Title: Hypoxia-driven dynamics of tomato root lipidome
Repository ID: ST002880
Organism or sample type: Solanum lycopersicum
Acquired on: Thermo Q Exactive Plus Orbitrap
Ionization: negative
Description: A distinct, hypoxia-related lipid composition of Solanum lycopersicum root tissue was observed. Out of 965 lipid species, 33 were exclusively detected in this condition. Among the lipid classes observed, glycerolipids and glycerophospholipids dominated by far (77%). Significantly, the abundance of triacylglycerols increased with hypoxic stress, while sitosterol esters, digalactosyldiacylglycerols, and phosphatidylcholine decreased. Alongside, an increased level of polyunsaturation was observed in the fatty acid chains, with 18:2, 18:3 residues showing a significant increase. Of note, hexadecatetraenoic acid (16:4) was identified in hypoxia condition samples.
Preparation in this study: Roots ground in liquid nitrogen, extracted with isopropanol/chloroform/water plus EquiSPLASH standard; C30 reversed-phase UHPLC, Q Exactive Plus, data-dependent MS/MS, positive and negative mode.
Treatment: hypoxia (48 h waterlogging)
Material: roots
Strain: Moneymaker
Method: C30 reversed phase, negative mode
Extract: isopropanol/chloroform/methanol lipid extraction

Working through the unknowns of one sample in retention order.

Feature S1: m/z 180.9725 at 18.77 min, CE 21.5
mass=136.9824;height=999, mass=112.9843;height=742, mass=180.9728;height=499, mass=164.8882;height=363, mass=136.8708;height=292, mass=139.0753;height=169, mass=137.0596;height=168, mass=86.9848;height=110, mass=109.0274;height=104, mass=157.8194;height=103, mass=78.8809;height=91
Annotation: Likely inorganic or metal-containing ion. Confidence 0.80. The spectrum may be mixed.

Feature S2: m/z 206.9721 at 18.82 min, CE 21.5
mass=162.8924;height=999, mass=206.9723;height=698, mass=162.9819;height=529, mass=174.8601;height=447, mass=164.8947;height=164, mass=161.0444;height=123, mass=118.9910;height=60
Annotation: Likely inorganic or metal-containing ion. Confidence 0.80. The spectrum may be mixed.

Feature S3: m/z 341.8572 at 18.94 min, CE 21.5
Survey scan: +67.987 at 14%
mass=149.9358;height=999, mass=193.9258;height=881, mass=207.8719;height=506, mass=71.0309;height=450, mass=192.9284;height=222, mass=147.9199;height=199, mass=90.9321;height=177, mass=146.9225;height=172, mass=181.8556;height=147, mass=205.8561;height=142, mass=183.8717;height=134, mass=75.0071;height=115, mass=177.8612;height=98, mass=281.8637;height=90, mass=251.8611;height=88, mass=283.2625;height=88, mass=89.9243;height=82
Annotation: Likely inorganic or metal-containing ion. Confidence 0.80.

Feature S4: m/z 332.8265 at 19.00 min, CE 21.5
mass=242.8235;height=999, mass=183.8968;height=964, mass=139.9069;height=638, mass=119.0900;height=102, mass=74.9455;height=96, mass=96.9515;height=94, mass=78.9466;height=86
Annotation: Likely inorganic or metal-containing ion. Confidence 0.80.

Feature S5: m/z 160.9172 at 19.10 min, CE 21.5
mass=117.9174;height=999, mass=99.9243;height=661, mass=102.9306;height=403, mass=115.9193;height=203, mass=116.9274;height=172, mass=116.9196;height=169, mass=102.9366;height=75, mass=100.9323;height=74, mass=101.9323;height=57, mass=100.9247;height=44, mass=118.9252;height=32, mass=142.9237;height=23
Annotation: Likely inorganic or metal-containing ion. Confidence 0.80. The spectrum may be mixed.

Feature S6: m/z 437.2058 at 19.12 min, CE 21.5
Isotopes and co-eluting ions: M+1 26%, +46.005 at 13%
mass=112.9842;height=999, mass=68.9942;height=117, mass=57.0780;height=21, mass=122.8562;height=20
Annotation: Tentative composition C23H30N2NaO5-. This ion alone may not settle the call.

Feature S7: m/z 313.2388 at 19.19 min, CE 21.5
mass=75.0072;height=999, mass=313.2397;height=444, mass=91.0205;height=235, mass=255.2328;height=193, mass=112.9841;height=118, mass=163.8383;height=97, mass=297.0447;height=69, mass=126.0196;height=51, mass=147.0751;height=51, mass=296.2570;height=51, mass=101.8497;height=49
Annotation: C18H33O4-; most likely C18H34O4 as [M-H]-. No structure assigned. Much of the strong signal is not assigned to this ion.

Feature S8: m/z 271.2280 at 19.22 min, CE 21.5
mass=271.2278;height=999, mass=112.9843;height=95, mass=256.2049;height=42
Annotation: Tentative composition C16H31O3-. This scan alone may not settle the call.

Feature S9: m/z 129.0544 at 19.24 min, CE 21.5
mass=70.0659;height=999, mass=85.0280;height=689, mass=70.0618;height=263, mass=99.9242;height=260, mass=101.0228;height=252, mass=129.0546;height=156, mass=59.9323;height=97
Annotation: No confident formula. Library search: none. The spectrum may be mixed.

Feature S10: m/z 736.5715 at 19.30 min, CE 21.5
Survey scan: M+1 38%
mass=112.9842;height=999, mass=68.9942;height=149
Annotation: Tentative composition C41H79NNaO8-. This ion alone may not settle the call.

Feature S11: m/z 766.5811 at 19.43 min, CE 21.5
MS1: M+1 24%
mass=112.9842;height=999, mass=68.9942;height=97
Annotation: Tentative composition C42H81NNaO9-. This ion alone may not settle the call.

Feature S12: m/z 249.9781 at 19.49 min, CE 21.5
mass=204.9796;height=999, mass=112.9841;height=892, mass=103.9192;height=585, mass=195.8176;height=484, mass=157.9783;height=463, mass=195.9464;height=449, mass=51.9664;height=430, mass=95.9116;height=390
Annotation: Likely inorganic or metal-containing ion. This scan alone may not settle the call. Confidence 0.78.

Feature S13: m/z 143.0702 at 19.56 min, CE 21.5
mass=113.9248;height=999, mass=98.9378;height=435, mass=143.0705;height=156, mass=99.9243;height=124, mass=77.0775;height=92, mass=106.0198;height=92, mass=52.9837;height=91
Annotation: Likely inorganic or metal-containing ion. Confidence 0.80. The spectrum may be mixed.

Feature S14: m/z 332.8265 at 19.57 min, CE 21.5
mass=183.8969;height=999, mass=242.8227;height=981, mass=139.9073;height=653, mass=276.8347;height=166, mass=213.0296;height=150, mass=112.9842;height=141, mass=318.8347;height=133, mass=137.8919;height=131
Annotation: Likely inorganic or metal-containing ion. Confidence 0.80.

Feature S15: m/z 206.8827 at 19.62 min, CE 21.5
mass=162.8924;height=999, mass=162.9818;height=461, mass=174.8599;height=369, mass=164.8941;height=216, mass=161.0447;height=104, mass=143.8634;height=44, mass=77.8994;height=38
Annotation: Likely inorganic or metal-containing ion. Confidence 0.80. The spectrum may be mixed.

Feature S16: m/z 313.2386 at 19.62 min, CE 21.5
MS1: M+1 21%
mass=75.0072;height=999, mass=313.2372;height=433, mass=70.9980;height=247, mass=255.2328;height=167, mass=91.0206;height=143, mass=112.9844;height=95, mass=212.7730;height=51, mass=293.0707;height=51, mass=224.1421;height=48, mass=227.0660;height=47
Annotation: C18H33O4-; most likely C18H34O4 as [M-H]-. No structure assigned. Much of the strong signal is not assigned to this ion.

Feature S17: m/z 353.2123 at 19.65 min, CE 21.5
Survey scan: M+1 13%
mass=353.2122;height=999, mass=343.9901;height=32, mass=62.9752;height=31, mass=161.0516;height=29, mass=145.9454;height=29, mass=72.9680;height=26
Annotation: Tentative composition C23H29O3-. This scan alone may not settle the call.

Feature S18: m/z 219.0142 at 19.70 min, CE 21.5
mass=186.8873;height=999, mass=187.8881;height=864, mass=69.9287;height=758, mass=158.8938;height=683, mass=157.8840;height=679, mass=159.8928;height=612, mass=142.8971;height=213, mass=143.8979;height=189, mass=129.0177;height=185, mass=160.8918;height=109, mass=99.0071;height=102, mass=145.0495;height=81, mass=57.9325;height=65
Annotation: Likely inorganic or metal-containing ion. Confidence 0.80. The spectrum may be mixed.

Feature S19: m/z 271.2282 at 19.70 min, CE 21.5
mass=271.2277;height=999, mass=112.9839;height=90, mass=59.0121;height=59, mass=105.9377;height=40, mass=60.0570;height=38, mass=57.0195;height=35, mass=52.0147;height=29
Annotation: Tentative composition C16H31O3-. This scan alone may not settle the call.

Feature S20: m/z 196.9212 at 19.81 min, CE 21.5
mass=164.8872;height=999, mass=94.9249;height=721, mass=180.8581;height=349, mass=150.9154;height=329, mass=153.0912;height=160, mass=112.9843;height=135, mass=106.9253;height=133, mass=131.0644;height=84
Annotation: Likely inorganic or metal-containing ion. Confidence 0.80. The spectrum may be mixed.

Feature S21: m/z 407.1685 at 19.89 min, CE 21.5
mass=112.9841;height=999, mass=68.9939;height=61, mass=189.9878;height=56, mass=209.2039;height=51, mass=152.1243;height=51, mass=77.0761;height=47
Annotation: Composition C19H26F3O6-; not identified further. This ion alone may not settle the call.

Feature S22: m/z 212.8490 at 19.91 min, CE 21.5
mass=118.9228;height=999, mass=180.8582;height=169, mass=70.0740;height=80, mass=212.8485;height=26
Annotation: Likely inorganic or metal-containing ion. Confidence 0.80. The spectrum may be mixed.

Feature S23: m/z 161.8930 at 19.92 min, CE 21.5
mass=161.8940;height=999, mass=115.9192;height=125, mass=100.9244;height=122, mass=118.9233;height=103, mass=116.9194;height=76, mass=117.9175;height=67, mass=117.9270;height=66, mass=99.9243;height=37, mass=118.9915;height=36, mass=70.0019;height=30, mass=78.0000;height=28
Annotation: Likely inorganic or metal-containing ion. Confidence 0.80. The spectrum may be mixed.

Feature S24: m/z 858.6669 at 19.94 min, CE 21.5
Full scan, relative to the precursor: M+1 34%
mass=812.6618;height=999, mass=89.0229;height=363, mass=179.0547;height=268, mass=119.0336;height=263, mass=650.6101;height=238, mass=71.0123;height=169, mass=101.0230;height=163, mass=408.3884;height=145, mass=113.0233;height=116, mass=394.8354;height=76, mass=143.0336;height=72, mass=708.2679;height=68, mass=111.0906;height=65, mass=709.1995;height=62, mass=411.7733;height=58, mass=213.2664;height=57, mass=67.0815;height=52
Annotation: Tentative composition C48H92NO11-.

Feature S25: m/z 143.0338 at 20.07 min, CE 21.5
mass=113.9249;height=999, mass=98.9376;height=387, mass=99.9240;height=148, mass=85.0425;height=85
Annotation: Likely inorganic or metal-containing ion. Confidence 0.80. The spectrum may be mixed.
